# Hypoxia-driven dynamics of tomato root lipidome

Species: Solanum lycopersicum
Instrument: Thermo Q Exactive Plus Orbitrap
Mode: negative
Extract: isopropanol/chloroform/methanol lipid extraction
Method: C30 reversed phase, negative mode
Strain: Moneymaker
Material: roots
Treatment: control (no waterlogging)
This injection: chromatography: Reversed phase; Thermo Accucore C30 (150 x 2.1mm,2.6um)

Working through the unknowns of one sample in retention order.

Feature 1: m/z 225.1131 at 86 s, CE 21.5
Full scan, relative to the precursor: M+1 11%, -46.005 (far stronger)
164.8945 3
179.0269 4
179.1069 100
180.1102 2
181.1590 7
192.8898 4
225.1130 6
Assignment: Best ion formula, uncertain: C12H17O4-. This scan alone may not settle the call. (p = 0.83).
Fragment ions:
  m/z 179.1069 C11H15O2- (loss of CH2O2)
  m/z 225.1130 C12H17O4- (precursor)

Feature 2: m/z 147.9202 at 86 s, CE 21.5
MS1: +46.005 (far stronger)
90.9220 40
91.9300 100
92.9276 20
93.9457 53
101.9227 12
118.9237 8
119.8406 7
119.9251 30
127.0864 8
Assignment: Reads as inorganic or metal-containing ion. (p = 0.80)

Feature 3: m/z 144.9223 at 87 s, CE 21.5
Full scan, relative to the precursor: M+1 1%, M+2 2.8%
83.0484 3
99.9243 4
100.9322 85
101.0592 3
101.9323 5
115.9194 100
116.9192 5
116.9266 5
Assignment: Reads as inorganic or metal-containing ion. (p = 0.80)

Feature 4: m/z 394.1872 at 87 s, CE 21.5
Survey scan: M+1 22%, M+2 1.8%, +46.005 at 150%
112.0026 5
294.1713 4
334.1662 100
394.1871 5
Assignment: Best ion formula, uncertain: C20H28NO7-. (p = 0.78).
Fragment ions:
  m/z 334.1662 C18H24NO5- (loss of C2H4O2)
  m/z 394.1871 C20H28NO7- (precursor)

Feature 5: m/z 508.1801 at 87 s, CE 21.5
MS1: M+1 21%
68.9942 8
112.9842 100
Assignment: Best ion formula, uncertain: C22H31NNaO11-. This ion alone may not settle the call.

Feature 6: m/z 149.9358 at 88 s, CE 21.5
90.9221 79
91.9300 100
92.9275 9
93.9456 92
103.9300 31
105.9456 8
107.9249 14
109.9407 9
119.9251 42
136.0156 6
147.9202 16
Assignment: Reads as inorganic or metal-containing ion. (p = 0.80) The spectrum may be mixed.

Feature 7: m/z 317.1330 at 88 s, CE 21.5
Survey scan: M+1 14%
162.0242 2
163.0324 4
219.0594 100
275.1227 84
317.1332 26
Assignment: C17H21N2O2S-; most likely C17H22N2O2S as [M-H]-. No structure assigned. (p = 0.83).
Fragment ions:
  m/z 219.0594 C11H11N2OS- (loss of C6H10O)
  m/z 275.1227 C15H19N2OS- (loss of C2H2O)
  m/z 317.1332 C17H21N2O2S- (precursor)

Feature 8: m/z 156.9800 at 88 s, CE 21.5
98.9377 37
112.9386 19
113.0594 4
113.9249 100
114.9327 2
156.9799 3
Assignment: Reads as inorganic or metal-containing ion. (p = 0.80)

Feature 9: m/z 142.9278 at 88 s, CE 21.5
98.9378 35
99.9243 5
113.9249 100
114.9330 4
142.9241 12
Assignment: Reads as inorganic or metal-containing ion. (p = 0.80)

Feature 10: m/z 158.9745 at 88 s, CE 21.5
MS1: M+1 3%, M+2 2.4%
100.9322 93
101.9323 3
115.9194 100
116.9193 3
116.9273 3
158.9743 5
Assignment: Reads as inorganic or metal-containing ion. (p = 0.80)

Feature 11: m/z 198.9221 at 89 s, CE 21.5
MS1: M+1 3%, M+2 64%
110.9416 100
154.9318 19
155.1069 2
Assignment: Reads as inorganic or metal-containing ion. (p = 0.80)

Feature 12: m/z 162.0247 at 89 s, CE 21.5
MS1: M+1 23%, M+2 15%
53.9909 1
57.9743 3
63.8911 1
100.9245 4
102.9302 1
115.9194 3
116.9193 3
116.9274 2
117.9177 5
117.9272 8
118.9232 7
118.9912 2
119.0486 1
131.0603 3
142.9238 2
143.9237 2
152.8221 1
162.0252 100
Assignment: Reads as inorganic or metal-containing ion. (p = 0.80)

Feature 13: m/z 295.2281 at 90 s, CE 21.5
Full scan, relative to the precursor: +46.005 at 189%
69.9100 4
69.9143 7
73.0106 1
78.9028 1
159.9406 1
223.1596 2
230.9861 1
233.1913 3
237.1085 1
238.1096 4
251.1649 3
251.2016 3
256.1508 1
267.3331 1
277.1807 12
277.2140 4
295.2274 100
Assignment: Best ion formula, uncertain: C18H31O3-.

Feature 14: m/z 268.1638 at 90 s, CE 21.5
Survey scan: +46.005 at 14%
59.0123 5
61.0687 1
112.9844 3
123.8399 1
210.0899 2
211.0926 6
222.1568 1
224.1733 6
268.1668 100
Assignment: Ion formula C15H23O4-; adduct and structure open. What was isolated is the M+1 isotope of that ion.

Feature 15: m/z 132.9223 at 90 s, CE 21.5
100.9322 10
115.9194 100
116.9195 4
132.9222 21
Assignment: Reads as inorganic or metal-containing ion. This scan alone may not settle the call. (p = 0.78)

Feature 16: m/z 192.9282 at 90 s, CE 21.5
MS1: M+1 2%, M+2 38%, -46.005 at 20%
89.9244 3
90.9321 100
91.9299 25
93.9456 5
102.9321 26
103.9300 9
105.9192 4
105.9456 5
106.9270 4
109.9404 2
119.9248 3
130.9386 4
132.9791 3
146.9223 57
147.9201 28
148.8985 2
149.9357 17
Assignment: Reads as inorganic or metal-containing ion. (p = 0.80)

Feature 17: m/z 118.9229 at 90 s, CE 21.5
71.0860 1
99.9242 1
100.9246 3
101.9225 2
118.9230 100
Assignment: Reads as inorganic or metal-containing ion. (p = 0.80)

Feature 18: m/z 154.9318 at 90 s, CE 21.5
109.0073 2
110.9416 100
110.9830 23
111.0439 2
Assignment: Reads as inorganic or metal-containing ion. (p = 0.80)

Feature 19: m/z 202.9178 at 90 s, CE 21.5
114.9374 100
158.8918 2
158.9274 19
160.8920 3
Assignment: Reads as inorganic or metal-containing ion. (p = 0.80)

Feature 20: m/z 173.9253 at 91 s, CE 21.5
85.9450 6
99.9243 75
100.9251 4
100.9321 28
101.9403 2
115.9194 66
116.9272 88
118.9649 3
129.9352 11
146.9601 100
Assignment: Reads as inorganic or metal-containing ion. (p = 0.80)

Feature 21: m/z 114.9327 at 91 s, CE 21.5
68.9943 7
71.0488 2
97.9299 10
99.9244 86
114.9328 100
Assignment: Reads as inorganic or metal-containing ion. This scan alone may not settle the call. (p = 0.78)

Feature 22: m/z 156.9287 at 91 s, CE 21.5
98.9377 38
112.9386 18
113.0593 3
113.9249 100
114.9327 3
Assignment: Reads as inorganic or metal-containing ion. (p = 0.80) The spectrum may be mixed.
